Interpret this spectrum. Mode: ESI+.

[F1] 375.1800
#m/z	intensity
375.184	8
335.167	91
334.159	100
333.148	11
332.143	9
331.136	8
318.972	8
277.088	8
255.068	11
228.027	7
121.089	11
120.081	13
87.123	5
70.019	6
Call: Ion formula probably C22H23N4O2+. A better scan would help confirm this. Much of the strong signal is not assigned to this ion. Retention time: 8.1 min.

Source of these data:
Species: Mus musculus
Acquired on: Q Exactive
Method: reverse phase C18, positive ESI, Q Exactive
Extract: methanol-water (1:1)
Dataset: ABX 3D Mouse Plates 1-16
